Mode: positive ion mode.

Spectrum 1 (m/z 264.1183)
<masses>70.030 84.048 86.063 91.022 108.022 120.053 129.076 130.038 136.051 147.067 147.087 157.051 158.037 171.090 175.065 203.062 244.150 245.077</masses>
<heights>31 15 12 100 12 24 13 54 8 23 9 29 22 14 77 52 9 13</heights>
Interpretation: No confident match or formula. Retention time: 1.2 min.

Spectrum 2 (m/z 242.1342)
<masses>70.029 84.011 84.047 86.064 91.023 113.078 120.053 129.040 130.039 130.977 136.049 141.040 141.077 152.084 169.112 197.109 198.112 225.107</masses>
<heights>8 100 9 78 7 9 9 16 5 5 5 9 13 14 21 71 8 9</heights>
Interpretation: Low-mass fragments fit 141.077 C5H9N4O+, 70.029 C3H4NO+. Retention time: 1.3 min.

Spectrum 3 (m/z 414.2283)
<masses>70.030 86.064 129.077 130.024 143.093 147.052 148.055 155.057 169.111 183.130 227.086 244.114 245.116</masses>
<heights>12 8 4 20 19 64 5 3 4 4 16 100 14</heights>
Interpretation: Reads as magnesium adduct ion (MgC18H36N3O4S+). Confidence 0.63. Retention time: 1.3 min.

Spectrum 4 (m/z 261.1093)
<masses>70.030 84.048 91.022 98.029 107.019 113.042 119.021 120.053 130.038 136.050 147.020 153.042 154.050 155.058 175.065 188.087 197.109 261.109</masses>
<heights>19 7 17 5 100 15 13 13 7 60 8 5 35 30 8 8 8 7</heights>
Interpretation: Low-mass fragments fit 154.050 C7H8NO3+, 136.050 C6H6N3O+. Retention time: 1.3 min.

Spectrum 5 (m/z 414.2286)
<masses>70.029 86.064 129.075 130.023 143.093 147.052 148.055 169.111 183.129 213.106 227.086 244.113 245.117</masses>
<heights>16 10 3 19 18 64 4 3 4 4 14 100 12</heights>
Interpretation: Reads as magnesium adduct ion (MgC18H36N3O4S+). Confidence 0.63. Retention time: 1.3 min.

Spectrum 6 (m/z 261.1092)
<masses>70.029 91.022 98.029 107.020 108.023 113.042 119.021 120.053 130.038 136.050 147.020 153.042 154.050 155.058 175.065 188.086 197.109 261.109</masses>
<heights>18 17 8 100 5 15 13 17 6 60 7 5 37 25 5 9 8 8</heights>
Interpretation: Low-mass fragments fit 154.050 C7H8NO3+, 70.029 C3H4NO+. Retention time: 1.4 min.

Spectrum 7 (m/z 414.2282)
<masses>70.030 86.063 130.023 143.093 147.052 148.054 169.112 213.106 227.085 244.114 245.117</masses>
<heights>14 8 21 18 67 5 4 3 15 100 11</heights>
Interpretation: Reads as magnesium adduct ion (MgC18H36N3O4S+). Confidence 0.63. Retention time: 1.4 min.

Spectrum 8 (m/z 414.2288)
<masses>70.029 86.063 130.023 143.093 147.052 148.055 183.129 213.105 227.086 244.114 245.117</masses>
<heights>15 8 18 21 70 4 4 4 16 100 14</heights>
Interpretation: Reads as magnesium adduct ion (MgC18H36N3O4S+). Confidence 0.63. Retention time: 1.4 min.

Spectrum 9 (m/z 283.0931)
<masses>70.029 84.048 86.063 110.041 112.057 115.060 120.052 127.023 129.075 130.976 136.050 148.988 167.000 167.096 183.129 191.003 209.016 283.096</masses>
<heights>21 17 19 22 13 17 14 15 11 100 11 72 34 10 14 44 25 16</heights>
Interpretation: Low-mass fragments fit 70.029 C3H4NO+. Retention time: 1.4 min.

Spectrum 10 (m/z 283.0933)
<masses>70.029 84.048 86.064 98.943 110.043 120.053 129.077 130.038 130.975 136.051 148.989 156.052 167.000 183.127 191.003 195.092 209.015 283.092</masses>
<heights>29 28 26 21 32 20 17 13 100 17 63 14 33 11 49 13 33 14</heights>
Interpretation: Low-mass fragments fit 70.029 C3H4NO+. Retention time: 1.4 min.

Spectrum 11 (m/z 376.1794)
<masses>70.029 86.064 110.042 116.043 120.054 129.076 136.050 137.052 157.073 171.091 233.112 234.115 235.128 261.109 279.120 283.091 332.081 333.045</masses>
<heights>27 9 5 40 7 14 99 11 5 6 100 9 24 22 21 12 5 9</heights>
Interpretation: Low-mass fragments fit 171.091 C11H11N2+, 136.050 C6H6N3O+, 70.029 C3H4NO+. Retention time: 1.5 min.

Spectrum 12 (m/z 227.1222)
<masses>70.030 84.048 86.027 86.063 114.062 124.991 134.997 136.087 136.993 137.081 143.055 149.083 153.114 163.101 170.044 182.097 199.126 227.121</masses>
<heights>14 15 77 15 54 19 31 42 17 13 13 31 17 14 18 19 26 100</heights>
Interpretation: The ion at 114.062 would be the monomer if this is a proton-bound dimer. Retention time: 1.5 min.

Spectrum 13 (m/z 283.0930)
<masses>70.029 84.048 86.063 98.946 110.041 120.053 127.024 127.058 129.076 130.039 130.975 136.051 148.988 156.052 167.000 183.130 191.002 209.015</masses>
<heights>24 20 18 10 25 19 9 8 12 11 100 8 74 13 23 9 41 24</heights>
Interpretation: Low-mass fragments fit 70.029 C3H4NO+. Retention time: 1.5 min.

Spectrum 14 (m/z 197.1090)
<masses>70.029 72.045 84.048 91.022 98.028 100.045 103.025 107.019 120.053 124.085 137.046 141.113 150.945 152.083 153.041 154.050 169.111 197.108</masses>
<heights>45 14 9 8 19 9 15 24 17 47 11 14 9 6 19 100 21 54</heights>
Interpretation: No annotation. Retention time: 1.5 min.

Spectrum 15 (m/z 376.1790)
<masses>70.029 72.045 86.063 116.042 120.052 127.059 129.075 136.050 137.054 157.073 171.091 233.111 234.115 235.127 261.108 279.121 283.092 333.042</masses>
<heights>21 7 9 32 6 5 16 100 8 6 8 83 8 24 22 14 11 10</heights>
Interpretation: Low-mass fragments fit 171.091 C11H11N2+, 136.050 C6H6N3O+. Retention time: 1.5 min.

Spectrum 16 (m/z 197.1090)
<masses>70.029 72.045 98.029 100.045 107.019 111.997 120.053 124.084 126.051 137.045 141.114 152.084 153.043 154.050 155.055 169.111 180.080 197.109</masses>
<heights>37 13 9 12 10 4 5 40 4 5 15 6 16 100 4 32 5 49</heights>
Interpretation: Not annotated. Retention time: 1.5 min.

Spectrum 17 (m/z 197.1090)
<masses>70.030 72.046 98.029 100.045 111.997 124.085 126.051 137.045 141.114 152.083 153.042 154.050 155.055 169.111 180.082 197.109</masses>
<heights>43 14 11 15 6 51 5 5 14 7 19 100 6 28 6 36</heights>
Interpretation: Not annotated. Retention time: 1.6 min.

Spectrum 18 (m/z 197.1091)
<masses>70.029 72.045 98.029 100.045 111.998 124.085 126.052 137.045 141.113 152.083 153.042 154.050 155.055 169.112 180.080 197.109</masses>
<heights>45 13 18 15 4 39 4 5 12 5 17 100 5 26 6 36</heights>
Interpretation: Unassigned. Retention time: 1.6 min.

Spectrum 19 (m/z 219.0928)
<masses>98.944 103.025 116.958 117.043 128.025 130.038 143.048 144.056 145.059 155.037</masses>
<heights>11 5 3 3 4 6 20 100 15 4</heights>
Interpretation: Reads as inorganic or metal-containing ion. A better scan would help confirm this. Confidence 0.78. Retention time: 1.6 min.

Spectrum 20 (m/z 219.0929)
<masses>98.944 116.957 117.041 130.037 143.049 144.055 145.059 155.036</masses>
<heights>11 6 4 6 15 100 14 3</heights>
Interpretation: Reads as inorganic or metal-containing ion. A better scan would help confirm this. Confidence 0.78. Retention time: 1.6 min.

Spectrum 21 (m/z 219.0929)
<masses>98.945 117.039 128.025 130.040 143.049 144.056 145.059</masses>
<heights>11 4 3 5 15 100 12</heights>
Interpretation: Reads as inorganic or metal-containing ion. A better scan would help confirm this. Confidence 0.78. Retention time: 1.7 min.

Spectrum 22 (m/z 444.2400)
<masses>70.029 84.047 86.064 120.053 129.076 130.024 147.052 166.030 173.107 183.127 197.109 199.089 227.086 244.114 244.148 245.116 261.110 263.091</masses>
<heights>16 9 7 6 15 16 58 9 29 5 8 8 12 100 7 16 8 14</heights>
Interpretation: Low-mass fragments fit 173.107 C11H13N2+, 70.029 C3H4NO+. Retention time: 1.7 min.

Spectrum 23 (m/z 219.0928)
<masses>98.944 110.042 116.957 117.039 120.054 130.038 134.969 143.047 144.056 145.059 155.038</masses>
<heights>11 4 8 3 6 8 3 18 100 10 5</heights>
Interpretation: Reads as inorganic or metal-containing ion. A better scan would help confirm this. Confidence 0.78. Retention time: 1.7 min.

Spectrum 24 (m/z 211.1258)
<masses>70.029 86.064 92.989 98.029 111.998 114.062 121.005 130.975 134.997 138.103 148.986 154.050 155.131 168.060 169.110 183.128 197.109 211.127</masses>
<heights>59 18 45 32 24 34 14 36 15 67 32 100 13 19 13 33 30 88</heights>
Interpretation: No annotation. Retention time: 1.7 min.

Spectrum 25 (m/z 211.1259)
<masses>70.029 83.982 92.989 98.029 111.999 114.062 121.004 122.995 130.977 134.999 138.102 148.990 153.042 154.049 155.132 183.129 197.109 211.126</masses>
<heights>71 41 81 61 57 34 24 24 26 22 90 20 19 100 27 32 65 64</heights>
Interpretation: Unassigned. Retention time: 1.8 min.

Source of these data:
Organism listed for the study: Skin microbe isolates
MS platform: impact HD
Study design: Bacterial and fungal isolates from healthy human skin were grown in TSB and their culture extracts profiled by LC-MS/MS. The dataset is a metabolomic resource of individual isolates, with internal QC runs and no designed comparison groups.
Material: culture extract of skin isolate
Extract: SPE HLB, 100% MeOH elution
Setting: human skin isolate
Medium: TSB
Dataset: Human Skin Microbiome Isolates
